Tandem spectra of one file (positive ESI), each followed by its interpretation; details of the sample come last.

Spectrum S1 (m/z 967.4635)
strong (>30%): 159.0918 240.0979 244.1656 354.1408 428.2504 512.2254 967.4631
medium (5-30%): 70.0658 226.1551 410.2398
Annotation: Low-mass fragments fit 159.0918 C10H11N2+. Retention 9.0 min.

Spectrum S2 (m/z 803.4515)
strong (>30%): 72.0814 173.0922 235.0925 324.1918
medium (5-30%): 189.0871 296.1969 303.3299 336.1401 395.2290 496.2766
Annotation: Low-mass fragments fit 173.0922 C7H13N2O3+. Retention 9.0 min.

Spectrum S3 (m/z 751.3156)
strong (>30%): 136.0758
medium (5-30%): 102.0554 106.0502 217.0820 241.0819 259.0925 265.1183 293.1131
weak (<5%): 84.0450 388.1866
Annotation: Low-mass fragments fit 136.0758 C8H10NO+, 106.0502 C3H8NO3+, 102.0554 C4H8NO2+. Retention 9.1 min.

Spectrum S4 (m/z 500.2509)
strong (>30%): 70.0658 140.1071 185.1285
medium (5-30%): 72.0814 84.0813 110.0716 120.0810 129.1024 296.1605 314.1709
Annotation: Low-mass fragments fit 140.1071 C8H14NO+, 120.0810 C8H10N+, 110.0716 C5H8N3+. Retention 9.1 min.

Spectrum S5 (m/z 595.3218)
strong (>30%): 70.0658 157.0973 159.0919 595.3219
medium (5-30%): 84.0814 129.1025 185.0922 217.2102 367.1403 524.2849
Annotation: Likely formula C26H48N6O7 ([M+K]+, ion C26H48KN6O7+). This ion alone may not settle the call. Retention 9.3 min.
Peak formulas, by exact mass: m/z 595.3219 C26H48KN6O7+ precursor | m/z 524.2849 C23H43KN5O6+ (C3H5NO lost) | m/z 159.0919 C10H11N2+ | m/z 157.0973 C7H13N2O2+ | m/z 84.0814 C5H10N+ | m/z 70.0658 C4H8N+

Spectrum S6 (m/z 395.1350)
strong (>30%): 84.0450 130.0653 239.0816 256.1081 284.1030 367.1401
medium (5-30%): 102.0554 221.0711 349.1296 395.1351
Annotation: Ion formula probably C20H19N4O5+. Retention 9.4 min.
Peak formulas, by exact mass: m/z 395.1351 C20H19N4O5+ precursor | m/z 367.1401 C19H19N4O4+ (CO lost) | m/z 349.1296 C19H17N4O3+ (CH2O2 lost) | m/z 284.1030 C15H14N3O3+ | m/z 256.1081 C14H14N3O2+ | m/z 239.0816 C14H11N2O2+ | m/z 221.0711 C14H9N2O+ | m/z 130.0653 C9H8N+ | m/z 102.0554 C4H8NO2+ | m/z 84.0450 C4H6NO+

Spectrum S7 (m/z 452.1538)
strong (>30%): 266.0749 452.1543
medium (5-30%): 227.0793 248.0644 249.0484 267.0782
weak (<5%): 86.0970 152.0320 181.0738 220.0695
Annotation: [M+Na]+ of C20H23N5O6; a weak lead is NC(=O)CC(NC(=O)C1CCC(=O)N1)C(=O)NC(Cc1c[nH]c2ccccc12)C(=O)O or something close to it. Likely class: Carboxylic acids and derivatives. Retention 9.4 min.
Peak formulas, by exact mass: m/z 452.1543 C20H23N5NaO6+ precursor | m/z 266.0749 C9H13N3NaO5+ | m/z 249.0484 C9H10N2NaO5+ | m/z 248.0644 C9H11N3NaO4+ | m/z 227.0793 C11H12N2NaO2+ | m/z 152.0320 C5H7NNaO3+
Ranked candidates for C20H23N5O6 [M+Na]+: 0.63 NC(=O)CC(NC(=O)C1CCC(=O)N1)C(=O)NC(Cc1c[nH]c2ccccc12)C(=O)O | 0.37 none of these

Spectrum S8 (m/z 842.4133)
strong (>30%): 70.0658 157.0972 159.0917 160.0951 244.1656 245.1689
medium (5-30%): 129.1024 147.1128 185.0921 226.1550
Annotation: Low-mass fragments fit 159.0917 C10H11N2+, 157.0972 C7H13N2O2+, 147.1128 C6H15N2O2+. Retention 9.6 min.

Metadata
Organism: Vipera
Mass spectrometer: Q Exactive HF
Preparation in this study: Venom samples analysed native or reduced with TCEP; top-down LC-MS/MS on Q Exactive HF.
Material: venom
Treatment: reduced with TCEP
Title: Top-down venomics of 12 turkish viper species
